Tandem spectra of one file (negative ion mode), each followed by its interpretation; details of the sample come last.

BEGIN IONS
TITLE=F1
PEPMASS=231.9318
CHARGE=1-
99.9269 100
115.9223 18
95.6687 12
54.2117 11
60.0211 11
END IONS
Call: Reads as inorganic or metal-containing ion. This scan alone may not settle the call. (p = 0.78). Retention time: 922 s. Energy setting: 53.

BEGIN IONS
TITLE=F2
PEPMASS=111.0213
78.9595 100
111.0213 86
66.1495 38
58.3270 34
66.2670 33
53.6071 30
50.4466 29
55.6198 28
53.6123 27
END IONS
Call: Reads as inorganic or metal-containing ion. This scan alone may not settle the call. (p = 0.78). Retention time: 938 s. Energy setting: 53.

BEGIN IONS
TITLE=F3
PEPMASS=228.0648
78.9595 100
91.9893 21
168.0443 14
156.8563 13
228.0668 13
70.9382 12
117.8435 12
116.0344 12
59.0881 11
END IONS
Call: Neutral losses: C2H4O2 to 168.0443. Formula candidates: C6H15NO6P- (28% of fragment height). Retention time: 944 s. Energy setting: 53.

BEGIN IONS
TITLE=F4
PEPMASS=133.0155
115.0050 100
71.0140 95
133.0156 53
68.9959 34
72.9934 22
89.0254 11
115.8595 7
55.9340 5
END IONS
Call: Ion formula probably C5HN4O-. This scan alone may not settle the call. Retention time: 928 s. Energy setting: 53.

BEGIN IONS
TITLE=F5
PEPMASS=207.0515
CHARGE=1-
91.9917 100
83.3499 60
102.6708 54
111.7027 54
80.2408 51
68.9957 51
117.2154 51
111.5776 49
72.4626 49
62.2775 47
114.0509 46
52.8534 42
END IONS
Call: Composition C7H11O7-; not identified further. This scan alone may not settle the call. Much of the strong signal is not assigned to this ion. Retention time: 941 s. Energy setting: 53.

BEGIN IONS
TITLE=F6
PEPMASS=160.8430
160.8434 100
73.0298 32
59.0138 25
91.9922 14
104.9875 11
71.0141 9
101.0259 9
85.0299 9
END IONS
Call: Reads as inorganic or metal-containing ion. This scan alone may not settle the call. (p = 0.78) The spectrum may be mixed. Retention time: 937 s. Energy setting: 53.

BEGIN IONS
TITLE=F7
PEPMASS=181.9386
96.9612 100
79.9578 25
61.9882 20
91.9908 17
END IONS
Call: Reads as inorganic or metal-containing ion. (p = 0.80). Retention time: 913 s. Energy setting: 53.

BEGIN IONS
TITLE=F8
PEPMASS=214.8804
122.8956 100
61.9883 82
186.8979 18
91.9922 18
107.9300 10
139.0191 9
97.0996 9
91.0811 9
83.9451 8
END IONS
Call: Reads as inorganic or metal-containing ion. (p = 0.80). Retention time: 941 s. Energy setting: 53.

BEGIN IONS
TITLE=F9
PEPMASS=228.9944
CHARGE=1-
68.9958 100 CF3-
69.9992 27
113.9905 19
112.9869 14
91.9904 10
50.9660 6
END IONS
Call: Composition C4H3F6O4-; not identified further. Class: Organooxygen compounds. This scan alone may not settle the call. (p = 0.97). Retention time: 925 s. Energy setting: 53.

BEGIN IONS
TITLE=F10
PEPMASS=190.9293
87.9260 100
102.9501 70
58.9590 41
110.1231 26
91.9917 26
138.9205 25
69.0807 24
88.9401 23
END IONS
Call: Reads as inorganic or metal-containing ion. (p = 0.80). Retention time: 944 s. Energy setting: 53.

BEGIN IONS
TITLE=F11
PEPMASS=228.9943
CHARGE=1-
68.9959 100 CF3-
112.9871 27
182.9896 8 C3HF6O2-
END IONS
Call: Ion formula probably C4H3F6O4-. (p = 0.84). Retention time: 924 s. Energy setting: 53.

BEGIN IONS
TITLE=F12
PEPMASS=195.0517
75.0091 100 C2H3O3-
96.9613 87
59.0138 77 C2H3O2-
195.0519 45 C6H11O7- precursor
91.9925 36
55.0015 33
END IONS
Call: Tentatively Gluconic acid, O=C(O)C(O)C(O)C(O)C(O)CO or a related isomer (C6H12O7, [M-H]-). This scan alone may not settle the call. (p = 0.59). Retention time: 938 s. Energy setting: 53.
Possible structures for C6H12O7 [M-H]- (probability): Gluconic acid, O=C(O)C(O)C(O)C(O)C(O)CO (0.24) | 1,3,4,5,6,6-hexahydroxyhexan-2-one, O=C(CO)C(O)C(O)C(O)C(O)O (0.03) | other (0.73)

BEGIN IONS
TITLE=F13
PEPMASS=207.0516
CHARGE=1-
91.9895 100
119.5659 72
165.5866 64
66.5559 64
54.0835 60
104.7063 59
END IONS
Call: Composition C7H11O7-; not identified further. This scan alone may not settle the call. Much of the strong signal is not assigned to this ion. Retention time: 916 s. Energy setting: 53.

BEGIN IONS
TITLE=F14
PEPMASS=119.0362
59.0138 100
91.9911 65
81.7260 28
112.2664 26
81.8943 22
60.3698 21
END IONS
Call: Ion formula probably C5H3N4-. This scan alone may not settle the call. Much of the strong signal is not assigned to this ion. Retention time: 925 s. Energy setting: 53.

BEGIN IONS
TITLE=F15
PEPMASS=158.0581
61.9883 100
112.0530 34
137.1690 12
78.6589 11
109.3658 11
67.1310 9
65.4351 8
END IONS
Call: Ion formula probably C3H13NO4P-. This scan alone may not settle the call. Retention time: 935 s. Energy setting: 53.

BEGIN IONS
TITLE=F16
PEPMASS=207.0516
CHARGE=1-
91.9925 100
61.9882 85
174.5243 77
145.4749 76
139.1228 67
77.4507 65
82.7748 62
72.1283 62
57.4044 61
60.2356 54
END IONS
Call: Composition C7H11O7-; not identified further. This scan alone may not settle the call. Much of the strong signal is not assigned to this ion. Retention time: 916 s. Energy setting: 53.

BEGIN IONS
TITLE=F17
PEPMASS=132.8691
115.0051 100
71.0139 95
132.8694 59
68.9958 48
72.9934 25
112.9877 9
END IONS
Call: Not annotated. The spectrum may be mixed. Retention time: 934 s. Energy setting: 53.

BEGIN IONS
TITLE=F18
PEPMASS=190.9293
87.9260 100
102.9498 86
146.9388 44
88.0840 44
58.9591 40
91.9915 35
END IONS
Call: Reads as inorganic or metal-containing ion. (p = 0.80). Retention time: 919 s. Energy setting: 53.

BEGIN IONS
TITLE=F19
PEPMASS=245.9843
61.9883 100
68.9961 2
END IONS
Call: Formula candidates: C4H9NO7PS- (65% of fragment height). Retention time: 947 s. Energy setting: 53.

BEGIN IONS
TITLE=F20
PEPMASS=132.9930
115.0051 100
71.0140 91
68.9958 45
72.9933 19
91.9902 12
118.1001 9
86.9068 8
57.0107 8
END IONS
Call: Fragments with one fitting formula: 71.0140 C3H3O2-. The spectrum may be mixed. Retention time: 932 s. Energy setting: 53.

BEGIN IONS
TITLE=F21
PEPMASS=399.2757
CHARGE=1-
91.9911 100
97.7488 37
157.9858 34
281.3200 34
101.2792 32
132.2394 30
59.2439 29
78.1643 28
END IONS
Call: Ion formula probably C22H39O6-. This scan alone may not settle the call. Much of the strong signal is not assigned to this ion. Retention time: 931 s. Energy setting: 53.

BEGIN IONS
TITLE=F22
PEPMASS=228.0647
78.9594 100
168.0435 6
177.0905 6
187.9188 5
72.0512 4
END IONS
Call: Formula candidates: C6H15NO6P- (65% of fragment height). Retention time: 918 s. Energy setting: 53.

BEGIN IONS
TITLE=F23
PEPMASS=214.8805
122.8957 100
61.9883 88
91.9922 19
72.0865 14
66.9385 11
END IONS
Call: Reads as inorganic or metal-containing ion. This scan alone may not settle the call. (p = 0.78). Retention time: 916 s. Energy setting: 53.

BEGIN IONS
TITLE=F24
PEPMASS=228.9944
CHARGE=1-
68.9959 100 CF3-
112.9871 29
182.9897 6 C3HF6O2-
END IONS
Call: Ion formula probably C4H3F6O4-. (p = 0.84). Retention time: 947 s. Energy setting: 53.

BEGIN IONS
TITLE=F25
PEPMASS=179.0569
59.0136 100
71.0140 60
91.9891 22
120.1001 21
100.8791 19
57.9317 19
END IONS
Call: Fragments with one fitting formula: 71.0140 C3H3O2-, 59.0136 C2H3O2-. Formula candidates: C7H7N4O2- (50% of fragment height). Retention time: 922 s. Energy setting: 53.

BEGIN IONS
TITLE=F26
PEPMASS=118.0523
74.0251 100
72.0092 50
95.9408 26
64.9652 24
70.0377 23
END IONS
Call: Fragments with one fitting formula: 74.0251 C2H4NO2-, 72.0092 C2H2NO2-. Retention time: 941 s. Energy setting: 53.

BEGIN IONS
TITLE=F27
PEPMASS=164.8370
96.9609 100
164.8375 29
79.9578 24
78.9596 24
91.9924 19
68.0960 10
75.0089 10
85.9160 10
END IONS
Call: Reads as inorganic or metal-containing ion. (p = 0.80) The spectrum may be mixed. Retention time: 928 s. Energy setting: 53.

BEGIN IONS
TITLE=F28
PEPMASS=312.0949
134.0486 100 C7H6N2O-•
107.0376 47 C6H5NO-•
219.8400 37
259.8262 28
152.1228 27
247.0477 26 C10H7N4O4-
95.9948 25
55.9301 22
END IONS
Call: Tentatively Adenosine, Nc1ncnc2c1ncn2C1OC(CO)C(O)C1O or a related isomer (C10H13N5O4, [M+HCOO]-). (p = 0.66). Retention time: 931 s. Energy setting: 53.
Possible structures for C10H13N5O4 [M+HCOO]- (probability): Adenosine, Nc1ncnc2c1ncn2C1OC(CO)C(O)C1O (0.49) | other (0.51)

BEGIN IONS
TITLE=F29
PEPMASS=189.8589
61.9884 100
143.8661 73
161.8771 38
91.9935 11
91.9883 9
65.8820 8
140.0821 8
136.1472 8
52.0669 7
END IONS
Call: Reads as inorganic or metal-containing ion. This scan alone may not settle the call. (p = 0.78). Retention time: 937 s. Energy setting: 53.

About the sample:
Sample origin: Mus musculus
Instrument: Thermo Q Exactive Orbitrap
Study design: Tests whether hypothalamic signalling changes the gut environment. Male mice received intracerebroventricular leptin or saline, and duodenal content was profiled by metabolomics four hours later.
Material: duodenum intestinal content
Time: 4 h after injection
Treatment: vehicle (saline)
This injection: chromatography: HILIC; Merck SeQuant ZIC-HILIC (150 x 2.1 mm, 5 µm); treatment group: Vehicle
Title: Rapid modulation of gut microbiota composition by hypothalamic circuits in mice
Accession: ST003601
